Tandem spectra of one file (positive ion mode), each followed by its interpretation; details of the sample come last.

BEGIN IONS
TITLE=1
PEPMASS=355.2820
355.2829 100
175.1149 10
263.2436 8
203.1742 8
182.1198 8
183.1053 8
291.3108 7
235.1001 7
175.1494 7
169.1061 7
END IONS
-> Best ion formula, uncertain: C21H39O4+. This scan alone may not settle the call. Elutes at 6.9 min.

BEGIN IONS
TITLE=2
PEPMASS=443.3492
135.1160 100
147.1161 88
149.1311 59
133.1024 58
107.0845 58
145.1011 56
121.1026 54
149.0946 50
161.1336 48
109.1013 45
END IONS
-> The ion is C27H48NaO3+. This scan alone may not settle the call. Elutes at 7.0 min.
Peak assignments: 107.0845 C8H11+; 109.1013 C8H13+; 135.1160 C10H15+; 145.1011 C11H13+; 147.1161 C11H15+

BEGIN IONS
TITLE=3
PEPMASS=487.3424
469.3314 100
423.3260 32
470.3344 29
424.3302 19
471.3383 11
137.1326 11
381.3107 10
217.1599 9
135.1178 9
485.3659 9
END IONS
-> The ion is C30H47O5+. This scan alone may not settle the call. Elutes at 7.1 min.
Peak assignments: 137.1326 C10H17+; 423.3260 C29H43O2+ (CH2O2 + H2O lost); 469.3314 C30H45O4+ (H2O lost)
Possible structures for C30H46O5 [M+H]+ (probability): Bridgesigenin A, CC1(CO)CC2C3=CCC4C5(C)CCC(O)C(C)(C)C5CCC4(C)C3(C)C3CC2(CC1O)C(=O)O3: 0.17; Quillaic acid, CC1(C)CCC2(C(=O)O)C(O)CC3(C)C(=CCC4C5(C)CCC(O)C(C)(C=O)C5CCC43C)C2C1: 0.04; not listed: 0.79

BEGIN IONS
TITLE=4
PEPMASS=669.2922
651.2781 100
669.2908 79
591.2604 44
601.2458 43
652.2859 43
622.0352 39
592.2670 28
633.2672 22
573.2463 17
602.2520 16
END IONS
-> Best ion formula, uncertain: C37H41N4O8+. Elutes at 7.1 min.
Peak assignments: 591.2604 C35H35N4O5+ (C2H6O3 lost); 601.2458 C36H33N4O5+ (CH8O3 lost); 633.2672 C37H37N4O6+ (2 H2O lost); 651.2781 C37H39N4O7+ (H2O lost); 652.2859 C37H40N4O7+•; 669.2908 C37H41N4O8+ (precursor)

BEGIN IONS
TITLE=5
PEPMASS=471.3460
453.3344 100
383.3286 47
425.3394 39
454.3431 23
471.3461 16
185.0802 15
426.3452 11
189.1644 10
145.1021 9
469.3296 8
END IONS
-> C30H47O4+; most likely C30H46O4 as [M+H]+. No structure assigned. Elutes at 7.2 min.
Peak assignments: 185.0802 C9H13O4+; 189.1644 C14H21+; 383.3286 C27H43O+ (C3H4O3 lost); 425.3394 C29H45O2+ (CH2O2 lost); 453.3344 C30H45O3+ (H2O lost); 454.3431 C30H46O3+•; 471.3461 C30H47O4+ (precursor)

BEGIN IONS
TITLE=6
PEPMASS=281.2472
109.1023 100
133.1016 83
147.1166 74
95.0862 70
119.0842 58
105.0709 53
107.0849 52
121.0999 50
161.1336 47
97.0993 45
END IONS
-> The ion is C18H33O2+. This ion alone may not settle the call. Elutes at 7.4 min.

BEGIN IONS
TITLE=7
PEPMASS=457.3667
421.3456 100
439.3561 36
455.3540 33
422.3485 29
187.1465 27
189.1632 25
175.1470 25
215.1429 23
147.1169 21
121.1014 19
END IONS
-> C30H49O3+; most likely C30H48O3 as [M+H]+. No structure assigned. This scan alone may not settle the call. Elutes at 7.4 min.
Peak assignments: 147.1169 C11H15+; 189.1632 C14H21+; 215.1429 C15H19O+; 421.3456 C30H45O+ (2 H2O lost); 439.3561 C30H47O2+ (H2O lost)

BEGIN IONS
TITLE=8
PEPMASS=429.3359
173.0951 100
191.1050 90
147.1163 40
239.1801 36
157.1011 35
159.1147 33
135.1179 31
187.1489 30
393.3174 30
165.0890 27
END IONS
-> The ion is C28H45O3+. This scan alone may not settle the call. Elutes at 7.5 min.

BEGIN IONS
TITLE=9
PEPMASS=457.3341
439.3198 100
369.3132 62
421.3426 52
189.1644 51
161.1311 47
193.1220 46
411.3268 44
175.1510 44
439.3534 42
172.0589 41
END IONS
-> No annotation. Elutes at 7.5 min.

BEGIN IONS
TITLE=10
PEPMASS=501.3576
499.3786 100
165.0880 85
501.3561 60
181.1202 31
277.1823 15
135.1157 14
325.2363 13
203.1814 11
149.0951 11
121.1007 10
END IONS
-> Best ion formula, uncertain: C31H49O5+. Some main peaks are unassigned, so the spectrum may be mixed. Elutes at 7.5 min.

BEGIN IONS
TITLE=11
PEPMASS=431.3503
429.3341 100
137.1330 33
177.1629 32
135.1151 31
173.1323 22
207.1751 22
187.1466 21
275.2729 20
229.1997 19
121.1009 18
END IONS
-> Best ion formula, uncertain: C28H47O3+. Elutes at 7.6 min.

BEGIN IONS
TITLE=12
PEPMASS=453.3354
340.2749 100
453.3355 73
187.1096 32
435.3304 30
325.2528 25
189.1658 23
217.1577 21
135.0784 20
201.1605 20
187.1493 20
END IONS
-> The ion is C30H45O3+. Elutes at 7.6 min.

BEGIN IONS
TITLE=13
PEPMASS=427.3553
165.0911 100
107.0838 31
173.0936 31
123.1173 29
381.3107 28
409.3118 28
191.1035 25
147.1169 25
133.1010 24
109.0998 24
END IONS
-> Best ion formula, uncertain: C29H47O2+. Elutes at 7.6 min.

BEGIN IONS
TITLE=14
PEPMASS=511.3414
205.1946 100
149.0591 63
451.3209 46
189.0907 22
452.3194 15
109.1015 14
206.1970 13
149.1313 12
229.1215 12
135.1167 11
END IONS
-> C32H47O5+; most likely C32H46O5 as [M+H]+. No structure assigned. Elutes at 7.7 min.
Peak assignments: 109.1015 C8H13+; 135.1167 C10H15+; 149.0591 C9H9O2+; 189.0907 C12H13O2+; 205.1946 C15H25+; 229.1215 C15H17O2+; 451.3209 C30H43O3+ (C2H4O2 lost)

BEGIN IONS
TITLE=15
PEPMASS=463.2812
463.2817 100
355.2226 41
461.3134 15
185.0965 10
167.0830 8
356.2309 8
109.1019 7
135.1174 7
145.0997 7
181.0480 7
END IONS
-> Best ion formula, uncertain: C28H40NaO4+. This scan alone may not settle the call. Elutes at 7.8 min.
Peak assignments: 109.1019 C8H13+; 135.1174 C10H15+; 185.0965 C13H13O+; 355.2226 C21H32NaO3+; 356.2309 C21H33NaO3+•; 463.2817 C28H40NaO4+ (precursor)
Possible structures for C28H40O4 [M+Na]+ (probability): Jiangxienone, CC(C)C(C)C=CC(C)C1CCC2C(=CC(=O)OC3(C)CCC=CC3=O)C(=O)CCC21C: 0.24; CC(C)C(C)CCC(C)C1C=CC2C(=CC(=O)OC3(C)CCC=CC3=O)C(=O)CCC21C (in silico): 0.03; (14beta,22e)-9,14-dihydroxyergosta-4,7,22-triene-3,6-dione, CC(C)C(C)C=CC(C)C1CCC2(O)C3=CC(=O)C4=CC(=O)CCC4(C)C3(O)CCC12C: 0.03; not listed: 0.70

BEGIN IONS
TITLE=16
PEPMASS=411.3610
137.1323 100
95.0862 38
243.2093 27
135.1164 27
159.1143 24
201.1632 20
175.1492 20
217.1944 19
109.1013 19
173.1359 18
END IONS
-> Best ion formula, uncertain: C29H47O+. Elutes at 7.8 min.
Peak assignments: 95.0862 C7H11+; 109.1013 C8H13+; 135.1164 C10H15+; 137.1323 C10H17+; 201.1632 C15H21+; 217.1944 C16H25+; 243.2093 C18H27+

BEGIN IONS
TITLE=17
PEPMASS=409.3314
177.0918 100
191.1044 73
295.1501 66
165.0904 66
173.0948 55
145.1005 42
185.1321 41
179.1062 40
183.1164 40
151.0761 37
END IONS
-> Fragments with one fitting formula: 145.1005 C11H13+. Elutes at 7.9 min.

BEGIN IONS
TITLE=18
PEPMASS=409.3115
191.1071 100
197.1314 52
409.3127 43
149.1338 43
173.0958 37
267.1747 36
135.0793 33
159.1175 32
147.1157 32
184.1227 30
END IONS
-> Best ion formula, uncertain: C28H41O2+. This scan alone may not settle the call. Elutes at 8.0 min.

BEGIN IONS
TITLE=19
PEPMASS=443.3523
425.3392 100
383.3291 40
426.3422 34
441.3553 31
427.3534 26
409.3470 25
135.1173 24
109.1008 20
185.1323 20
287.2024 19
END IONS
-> Best ion formula, uncertain: C29H47O3+. Elutes at 8.1 min.
Peak assignments: 109.1008 C8H13+; 135.1173 C10H15+; 185.1323 C14H17+; 383.3291 C27H43O+ (C2H4O2 lost); 425.3392 C29H45O2+ (H2O lost)

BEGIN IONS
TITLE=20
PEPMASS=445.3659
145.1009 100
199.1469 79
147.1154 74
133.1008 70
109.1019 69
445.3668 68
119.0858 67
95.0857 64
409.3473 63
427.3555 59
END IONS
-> Best ion formula, uncertain: C29H49O3+. Likely class: Steroids and steroid derivatives. Elutes at 8.1 min.
Peak assignments: 95.0857 C7H11+; 109.1019 C8H13+; 119.0858 C9H11+; 145.1009 C11H13+; 409.3473 C29H45O+ (2 H2O lost); 427.3555 C29H47O2+ (H2O lost); 445.3668 C29H49O3+ (precursor)

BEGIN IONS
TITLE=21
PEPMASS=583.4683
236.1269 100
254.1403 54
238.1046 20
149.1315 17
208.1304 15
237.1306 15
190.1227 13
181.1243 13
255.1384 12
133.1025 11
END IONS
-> Unknown. Elutes at 8.4 min.

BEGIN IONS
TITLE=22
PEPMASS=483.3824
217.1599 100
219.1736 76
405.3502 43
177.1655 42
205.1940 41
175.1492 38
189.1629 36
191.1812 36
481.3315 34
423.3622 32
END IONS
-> C32H51O3+; most likely C32H50O3 as [M+H]+. No structure assigned. Elutes at 8.5 min.
Peak assignments: 189.1629 C14H21+; 205.1940 C15H25+; 219.1736 C15H23O+; 405.3502 C30H45+ (C2H6O3 lost); 423.3622 C30H47O+ (C2H4O2 lost)

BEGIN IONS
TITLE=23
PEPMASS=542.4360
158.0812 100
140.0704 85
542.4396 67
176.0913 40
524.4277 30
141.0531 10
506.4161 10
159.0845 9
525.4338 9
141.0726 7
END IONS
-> Losses from the precursor: H2O to 524.4277. Fragments with one fitting formula: 158.0812 C7H12NO3+, 140.0704 C7H10NO2+. Elutes at 8.5 min.

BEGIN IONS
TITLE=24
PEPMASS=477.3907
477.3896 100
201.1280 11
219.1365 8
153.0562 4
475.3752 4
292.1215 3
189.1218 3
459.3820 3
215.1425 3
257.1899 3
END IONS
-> Losses from the precursor: H2O to 459.3820. Elutes at 8.5 min.

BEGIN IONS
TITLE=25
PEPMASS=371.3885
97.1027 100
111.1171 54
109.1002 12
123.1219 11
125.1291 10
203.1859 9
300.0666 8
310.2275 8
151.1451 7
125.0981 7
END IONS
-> The ion is C24H51O2+. This scan alone may not settle the call. Some main peaks are unassigned, so the spectrum may be mixed. Elutes at 8.6 min.

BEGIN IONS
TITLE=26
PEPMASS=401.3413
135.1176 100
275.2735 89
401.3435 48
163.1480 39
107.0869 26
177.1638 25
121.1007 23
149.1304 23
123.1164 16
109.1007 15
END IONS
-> C27H45O2+; most likely C27H44O2 as [M+H]+. No structure assigned. Elutes at 8.6 min.
Peak assignments: 109.1007 C8H13+; 123.1164 C9H15+; 135.1176 C10H15+; 163.1480 C12H19+; 177.1638 C13H21+; 275.2735 C20H35+; 401.3435 C27H45O2+ (precursor)

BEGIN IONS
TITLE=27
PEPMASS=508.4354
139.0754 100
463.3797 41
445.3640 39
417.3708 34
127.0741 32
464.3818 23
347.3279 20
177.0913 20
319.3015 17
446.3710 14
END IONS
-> Losses from the precursor: C2H7N to 463.3797, C3H9NO2 to 417.3708. Elutes at 8.6 min.

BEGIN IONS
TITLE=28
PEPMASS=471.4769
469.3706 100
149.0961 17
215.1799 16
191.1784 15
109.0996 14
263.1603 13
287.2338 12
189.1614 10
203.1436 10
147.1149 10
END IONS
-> Fragments with one fitting formula: 149.0961 C10H13O+. Elutes at 8.6 min.

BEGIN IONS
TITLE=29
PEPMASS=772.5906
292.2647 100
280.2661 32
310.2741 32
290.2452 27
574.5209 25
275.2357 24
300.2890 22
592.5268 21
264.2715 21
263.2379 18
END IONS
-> Probably HexCer 37:2;O4, C43H81NO10, as [M+H]+. Elutes at 8.7 min.
Peak assignments: 263.2379 C18H31O+; 275.2357 C19H31O+; 292.2647 C19H34NO+; 300.2890 C18H38NO2+; 310.2741 C19H36NO2+; 574.5209 C37H68NO3+; 592.5268 C37H70NO4+

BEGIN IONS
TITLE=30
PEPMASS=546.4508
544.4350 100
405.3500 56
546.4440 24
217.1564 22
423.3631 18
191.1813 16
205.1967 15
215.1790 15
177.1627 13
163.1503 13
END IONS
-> Best ion formula, uncertain: C34H60NO4+. Elutes at 8.7 min.

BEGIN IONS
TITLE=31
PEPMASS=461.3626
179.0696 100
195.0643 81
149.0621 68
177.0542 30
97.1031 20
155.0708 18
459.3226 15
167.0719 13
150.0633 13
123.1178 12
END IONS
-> Best ion formula, uncertain: C29H49O4+. Elutes at 8.8 min.
Peak assignments: 155.0708 C8H11O3+; 177.0542 C10H9O3+; 179.0696 C10H11O3+; 195.0643 C10H11O4+
Possible structures for C29H48O4 [M+H]+ (probability): Lexacalcitol, C=C1C(=CC=C2CCCC3(C)C2CCC3C(C)OCCCC(O)(CC)CC)CC(O)CC1O: 0.24; Cc1c(C)c2c(c(C(=O)O)c1O)CCC(C)(CCCC(C)CCCC(C)CCCC(C)C)O2: 0.11; COC1=C(OC)C(=O)C(CC=C(C)CCCC(C)CCCC(C)CCCC(C)C)=C(C)C1=O: 0.04; Cc1cc(OCC(=O)O)cc2c1OC(C)(CCCC(C)CCCC(C)CCCC(C)C)CC2: 0.04; nonadecyl (E)-3-(4-hydroxy-3-methoxyphenyl)prop-2-enoate, CCCCCCCCCCCCCCCCCCCOC(=O)C=Cc1ccc(O)c(OC)c1: 0.03; not listed: 0.54

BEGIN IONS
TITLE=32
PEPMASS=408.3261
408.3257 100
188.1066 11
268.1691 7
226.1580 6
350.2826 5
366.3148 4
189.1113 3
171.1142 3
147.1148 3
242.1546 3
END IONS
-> Losses from the precursor: C2H2O to 366.3148. Tentative formulas, best first: C28H42NO+ (score 0.94, explains 57%). Top candidate: [M+H]+ of C28H41NO. If C28H42NO+: main product ions: 366.3148 C26H40N+, 350.2826 C25H36N+, 268.1691 C18H22NO+, 242.1546 C16H20NO+, 226.1580 C16H20N+, 188.1066 C12H14NO+. Elutes at 8.9 min.

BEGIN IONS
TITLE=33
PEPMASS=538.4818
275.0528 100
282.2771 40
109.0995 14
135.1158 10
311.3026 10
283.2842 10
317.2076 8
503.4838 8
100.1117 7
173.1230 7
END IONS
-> Best ion formula, uncertain: C33H64NO4+. Some main peaks are unassigned, so the spectrum may be mixed. Elutes at 9.1 min.

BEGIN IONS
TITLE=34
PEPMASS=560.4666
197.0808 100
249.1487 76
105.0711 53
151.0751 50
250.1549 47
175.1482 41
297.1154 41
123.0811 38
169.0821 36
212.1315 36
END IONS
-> Best ion formula, uncertain: C35H62NO4+. Elutes at 9.1 min.

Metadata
Organism or sample type: Atta texana
Acquired on: maXis
This injection: material: fungus garden; setting: fungus garden layer C; method: C18 reversed phase LC, maXis Q-TOF, ESI positive; extract: dichloromethane-methanol (2:1)
Project: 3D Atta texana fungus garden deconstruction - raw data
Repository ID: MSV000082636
